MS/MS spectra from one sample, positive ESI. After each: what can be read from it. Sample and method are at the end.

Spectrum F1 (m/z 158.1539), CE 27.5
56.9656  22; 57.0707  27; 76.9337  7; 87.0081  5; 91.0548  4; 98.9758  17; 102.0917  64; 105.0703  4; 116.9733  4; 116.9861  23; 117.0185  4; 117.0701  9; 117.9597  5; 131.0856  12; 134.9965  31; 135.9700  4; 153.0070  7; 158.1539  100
Composition C9H20NO+; not identified further.

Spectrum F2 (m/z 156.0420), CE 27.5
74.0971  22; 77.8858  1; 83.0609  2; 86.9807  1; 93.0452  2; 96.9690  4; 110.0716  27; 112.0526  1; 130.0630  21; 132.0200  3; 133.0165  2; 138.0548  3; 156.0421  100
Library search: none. Formula: undetermined. Mass differences fit C3H9N to 96.9690. By mass alone: 93.0452 C5H5N2+.

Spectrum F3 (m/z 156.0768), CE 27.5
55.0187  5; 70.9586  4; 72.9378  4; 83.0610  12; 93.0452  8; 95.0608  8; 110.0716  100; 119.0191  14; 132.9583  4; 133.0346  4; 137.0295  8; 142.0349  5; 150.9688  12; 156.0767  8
Tentatively histidine, NC(Cc1c[nH]cn1)C(=O)O (C6H9N3O2, [M+H]+). Class: Carboxylic acids and derivatives. Estimated probability 0.56.
Chance of each structure for C6H9N3O2 [M+H]+: histidine, NC(Cc1c[nH]cn1)C(=O)O (56%) | [2-amino-2-(1H-imidazol-5-yl)ethyl] formate, NC(COC=O)c1cnc[nH]1 (7%) | something else (37%)
Fragment ions: 156.0767: C6H10N3O2+ (precursor) | 110.0716: C5H8N3+ loss of CH2O2 | 95.0608: C5H7N2+ loss of CH3NO2 | 93.0452: C5H5N2+ loss of CH5NO2 | 83.0610: C4H7N2+ loss of C2H3NO2 | 55.0187: C3H3O+

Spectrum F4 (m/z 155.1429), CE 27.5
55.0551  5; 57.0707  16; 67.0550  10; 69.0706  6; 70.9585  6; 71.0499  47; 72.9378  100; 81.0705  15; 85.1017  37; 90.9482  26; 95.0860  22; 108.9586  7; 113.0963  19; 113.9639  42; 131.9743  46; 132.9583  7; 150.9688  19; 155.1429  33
Likely formula C10H18O ([M+H]+, ion C10H19O+). Some main peaks are unassigned, so the spectrum may be mixed.

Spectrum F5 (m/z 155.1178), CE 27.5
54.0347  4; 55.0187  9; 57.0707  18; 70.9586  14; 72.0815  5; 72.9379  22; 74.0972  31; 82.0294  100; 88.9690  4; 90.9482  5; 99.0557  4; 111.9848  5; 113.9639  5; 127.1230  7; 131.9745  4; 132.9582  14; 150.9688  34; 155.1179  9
Likely formula C8H14N2O ([M+H]+, ion C8H15N2O+). Estimated probability 0.79.
Fragment ions: 155.1179: C8H15N2O+ (precursor) | 127.1230: C7H15N2+ loss of CO | 99.0557: C4H7N2O+ loss of C4H8 | 82.0294: C4H4NO+ loss of C4H11N | 74.0972: C4H12N+ loss of C4H3NO | 72.0815: C4H10N+ loss of C4H5NO | 57.0707: C4H9+ loss of C4H6N2O | 55.0187: C3H3O+

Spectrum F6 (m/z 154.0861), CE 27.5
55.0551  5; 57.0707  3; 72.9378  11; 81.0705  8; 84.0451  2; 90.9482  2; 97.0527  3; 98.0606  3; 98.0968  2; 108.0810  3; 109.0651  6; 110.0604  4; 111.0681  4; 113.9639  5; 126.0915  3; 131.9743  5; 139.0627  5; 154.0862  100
Composition C8H12NO2+; not identified further. Estimated probability 0.98.
Fragment ions: 154.0862: C8H12NO2+ (precursor) | 139.0627: C7H9NO2+• | 126.0915: C7H12NO+ loss of CO | 110.0604: C6H8NO+ loss of C2H4O | 109.0651: C7H9O+ loss of CH3NO | 108.0810: C7H10N+ loss of CH2O2 | 98.0968: C6H12N+ loss of C2O2 | 98.0606: C5H8NO+ loss of C3H4O | 84.0451: C4H6NO+ loss of C4H6O | 81.0705: C6H9+ loss of C2H3NO2 | 57.0707: C4H9+ loss of C4H3NO2 | 55.0551: C4H7+ loss of C4H5NO2

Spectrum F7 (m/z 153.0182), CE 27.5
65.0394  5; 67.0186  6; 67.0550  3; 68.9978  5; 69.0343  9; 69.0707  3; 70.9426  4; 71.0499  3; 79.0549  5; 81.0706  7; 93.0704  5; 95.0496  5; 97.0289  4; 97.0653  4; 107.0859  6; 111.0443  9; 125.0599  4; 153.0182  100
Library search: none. Formula: undetermined. Mass differences fit C3H2O3 to 67.0186. By mass alone: 97.0289 C5H5O2+.

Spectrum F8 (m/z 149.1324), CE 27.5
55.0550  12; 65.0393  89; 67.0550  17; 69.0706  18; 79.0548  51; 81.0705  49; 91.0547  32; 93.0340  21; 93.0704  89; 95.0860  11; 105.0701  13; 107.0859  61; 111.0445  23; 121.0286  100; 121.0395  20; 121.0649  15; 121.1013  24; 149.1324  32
Composition C11H17+; not identified further. Estimated probability 1.00.
Fragment ions: 149.1324: C11H17+ (precursor) | 121.1013: C9H13+ loss of C2H4 | 107.0859: C8H11+ loss of C3H6 | 105.0701: C8H9+ loss of C3H8 | 95.0860: C7H11+ loss of C4H6 | 93.0704: C7H9+ loss of C4H8 | 91.0547: C7H7+ loss of C4H10 | 81.0705: C6H9+ loss of C5H8 | 79.0548: C6H7+ loss of C5H10 | 69.0706: C5H9+ loss of C6H8 | 67.0550: C5H7+ loss of C6H10 | 65.0393: C5H5+ loss of C6H12 | 55.0550: C4H7+ loss of C7H10

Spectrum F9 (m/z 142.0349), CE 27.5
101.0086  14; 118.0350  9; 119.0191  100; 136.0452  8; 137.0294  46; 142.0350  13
Reads as magnesium adduct ion (MgC4H8NO3+). Estimated probability 0.95.

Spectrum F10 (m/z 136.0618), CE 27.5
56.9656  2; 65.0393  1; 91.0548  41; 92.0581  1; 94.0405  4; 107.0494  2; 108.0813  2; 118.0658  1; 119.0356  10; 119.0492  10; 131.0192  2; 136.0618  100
Composition C5H6N5+; not identified further.

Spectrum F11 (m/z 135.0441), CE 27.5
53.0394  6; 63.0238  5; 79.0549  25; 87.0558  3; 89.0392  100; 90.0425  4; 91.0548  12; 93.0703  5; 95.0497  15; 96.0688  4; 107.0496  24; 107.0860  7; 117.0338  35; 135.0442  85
Likely formula C8H6O2 ([M+H]+, ion C8H7O2+). Estimated probability 0.80.
Chance of each structure for C8H6O2 [M+H]+: Phthalide, O=C1OCc2ccccc21 (5%) | cycloocta-2,5,7-triene-1,4-dione, O=c1ccccc(=O)cc1 (5%) | 4H-1-benzofuran-2-one, O=C1C=C2CC=CC=C2O1 (4%) | Phthalaldehyde, O=Cc1ccccc1C=O (3%) | something else (83%)
Fragment ions: 135.0442: C8H7O2+ (precursor) | 117.0338: C8H5O+ loss of H2O | 107.0496: C7H7O+ loss of CO | 91.0548: C7H7+ loss of CO2 | 89.0392: C7H5+ loss of CH2O2 | 79.0549: C6H7+ loss of C2O2 | 63.0238: C5H3+ loss of C3H4O2 | 53.0394: C4H5+ loss of C4H2O2

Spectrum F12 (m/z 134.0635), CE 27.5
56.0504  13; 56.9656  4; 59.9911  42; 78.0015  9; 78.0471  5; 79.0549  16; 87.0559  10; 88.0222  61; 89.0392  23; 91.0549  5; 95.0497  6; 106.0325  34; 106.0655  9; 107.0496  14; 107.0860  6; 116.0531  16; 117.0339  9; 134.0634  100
Best ion formula, uncertain: C5H12NOS+. The call may need more than this one scan. Estimated probability 0.84.
Fragment ions: 134.0634: C5H12NOS+ (precursor) | 116.0531: C5H10NS+ loss of H2O | 106.0325: C3H8NOS+ loss of C2H4 | 88.0222: C3H6NS+ loss of C2H6O | 78.0015: CH4NOS+ loss of C4H8 | 59.9911: CH2NS+ loss of C4H10O | 56.0504: C3H6N+ loss of C2H6OS

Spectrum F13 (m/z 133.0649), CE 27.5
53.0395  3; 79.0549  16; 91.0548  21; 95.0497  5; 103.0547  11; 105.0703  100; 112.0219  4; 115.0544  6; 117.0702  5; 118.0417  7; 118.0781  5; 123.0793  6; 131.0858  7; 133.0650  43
Likely formula C9H8O ([M+H]+, ion C9H9O+). Estimated probability 0.72.
Chance of each structure for C9H8O [M+H]+: 6-methyl-1-benzofuran, Cc1ccc2ccoc2c1 (4%) | 4-Methylbenzofuran, Cc1cccc2occc12 (3%) | 5-methyl-1-benzofuran, Cc1ccc2occc2c1 (3%) | something else (90%)
Fragment ions: 133.0650: C9H9O+ (precursor) | 115.0544: C9H7+ loss of H2O | 105.0703: C8H9+ loss of CO | 103.0547: C8H7+ loss of CH2O | 95.0497: C6H7O+ loss of C3H2 | 91.0548: C7H7+ loss of C2H2O | 79.0549: C6H7+ loss of C3H2O

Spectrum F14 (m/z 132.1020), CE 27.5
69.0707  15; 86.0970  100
Tentatively Isoleucine, CCC(C)C(N)C(=O)O or a related isomer (C6H13NO2, [M+H]+). Estimated probability 0.53.
Chance of each structure for C6H13NO2 [M+H]+: Isoleucine, CCC(C)C(N)C(=O)O (53%) | Leucine, CC(C)CC(N)C(=O)O (9%) | Norleucine, CCCCC(N)C(=O)O (3%) | something else (35%)
Fragment ions: 86.0970: C5H12N+ loss of CH2O2 | 69.0707: C5H9+ loss of CH5NO2

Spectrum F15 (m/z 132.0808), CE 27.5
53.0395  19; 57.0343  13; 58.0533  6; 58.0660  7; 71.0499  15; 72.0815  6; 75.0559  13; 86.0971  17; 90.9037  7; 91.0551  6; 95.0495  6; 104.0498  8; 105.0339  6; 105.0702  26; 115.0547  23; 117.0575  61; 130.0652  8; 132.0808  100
Best ion formula, uncertain: C9H10N+. The call may need more than this one scan. Estimated probability 0.84.
Fragment ions: 132.0808: C9H10N+ (precursor) | 117.0575: C8H7N+• | 115.0547: C9H7+ loss of NH3 | 105.0702: C8H9+ loss of HCN | 104.0498: C7H6N+ loss of C2H4 | 91.0551: C7H7+ loss of C2H3N | 53.0395: C4H5+ loss of C5H5N

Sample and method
Study organism: Hemerocallis fulva
MS platform: Q Exactive
Dataset: Reference metabolome of Hemerocallis fulva, several tissues, redundant spectra removed
